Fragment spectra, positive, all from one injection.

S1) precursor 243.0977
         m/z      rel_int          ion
      83.062           13
      84.043           10
      86.096            8
     110.024           31   C5H4NO2+
     113.106            9
     117.053           12
     127.051          100  C5H7N2O2+
     128.055            8
     141.100           10
     164.082            8
     180.113            7
     198.122            8
     210.090           15
     214.117            7
Call: Ion C10H15N2O5+, likely [M+H]+ of C10H14N2O5; structure open. Confidence 0.90. RT = 76 s.
Structure candidates for C10H14N2O5 [M+H]+, most likely first: Thymidine, Cc1cn(C2CC(O)C(CO)O2)c(=O)[nH]c1=O, p=0.26 | Cc1cn(C=CC(O)C(O)CO)c(=O)[nH]c1=O, p=0.05 | Cc1cn(C2COC(CO)OC2)c(=O)[nH]c1=O, p=0.05 | Cc1cn(C2OCC(CO)C2O)c(=O)[nH]c1=O, p=0.04 | something else, p=0.60

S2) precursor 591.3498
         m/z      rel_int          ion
      86.097           74    C5H12N+
     120.081           35    C8H10N+
     131.117           34  C6H15N2O+
     136.076           31   C8H10NO+
     183.148           27
     217.135           23 C13H17N2O+
     225.124           32 C11H17N2O3+
     242.151          100 C11H20N3O3+
     245.129           26 C14H17N2O2+
     300.116           25 C21H16O2+•
     313.188           57 C14H25N4O4+
     317.146           58 C12H21N4O6+
     337.222           51
     365.217           27
Call: Ion C29H47N6O7+, likely [M+H]+ of C29H46N6O7; structure open. Likely class: Polypeptides. This scan alone may not settle the call. Confidence 0.88. RT = 170 s

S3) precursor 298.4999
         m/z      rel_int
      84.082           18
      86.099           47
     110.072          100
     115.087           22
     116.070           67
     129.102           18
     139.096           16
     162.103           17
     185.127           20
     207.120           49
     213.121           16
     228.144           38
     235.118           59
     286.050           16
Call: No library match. Formula: undetermined. RT = 132 s

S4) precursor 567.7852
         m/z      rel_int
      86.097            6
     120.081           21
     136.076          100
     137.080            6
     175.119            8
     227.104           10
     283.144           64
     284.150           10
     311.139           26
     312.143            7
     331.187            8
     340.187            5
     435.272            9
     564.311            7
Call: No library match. Formula: undetermined. Small ions: 120.081 C8H10N+, 86.097 C5H12N+. RT = 172 s

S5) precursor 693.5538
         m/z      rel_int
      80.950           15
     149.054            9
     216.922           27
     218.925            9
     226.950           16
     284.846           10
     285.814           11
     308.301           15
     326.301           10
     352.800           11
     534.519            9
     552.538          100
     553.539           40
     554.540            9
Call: Tentative composition C37H78N2O7P+. RT = 408 s

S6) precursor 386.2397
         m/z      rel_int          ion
      86.097          100    C5H12N+
     102.055           24   C4H8NO2+
     116.069           19
     130.051           22
     136.076           31   C8H10NO+
     147.077           23 C5H11N2O3+
     155.083           28
     175.120           33
     183.148           32
     214.156           18 C10H20N3O2+
     215.138           53
     229.154           24
     272.163           19
     288.206           24
Call: Tentative composition C17H32N5O5+. This spectrum alone may not be enough to confirm it. Confidence 0.60. RT = 146 s

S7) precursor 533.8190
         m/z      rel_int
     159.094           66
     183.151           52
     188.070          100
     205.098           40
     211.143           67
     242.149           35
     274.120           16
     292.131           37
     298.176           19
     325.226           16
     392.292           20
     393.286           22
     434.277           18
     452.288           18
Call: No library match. Formula: undetermined. RT = 226 s

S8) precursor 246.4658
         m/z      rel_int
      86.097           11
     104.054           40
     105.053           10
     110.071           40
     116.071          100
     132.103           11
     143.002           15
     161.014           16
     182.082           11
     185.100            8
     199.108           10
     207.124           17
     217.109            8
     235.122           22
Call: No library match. Formula: undetermined. RT = 93 s

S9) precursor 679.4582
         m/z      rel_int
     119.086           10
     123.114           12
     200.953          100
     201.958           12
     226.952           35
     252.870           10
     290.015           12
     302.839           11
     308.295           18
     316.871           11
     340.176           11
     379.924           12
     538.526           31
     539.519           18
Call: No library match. Formula: undetermined. Small ions: 119.086 C9H11+. RT = 393 s

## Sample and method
Species: Prevotella nigrescens
Acquired on: maXis
Run details: medium: fecal culture medium with bile salts; strain: Prevotella nigrescens F0103; material: bacterial culture; method: polar C18 reverse phase, positive ESI, maXis Q-ToF; extract: methanol; time: 72 h anaerobic incubation
Study: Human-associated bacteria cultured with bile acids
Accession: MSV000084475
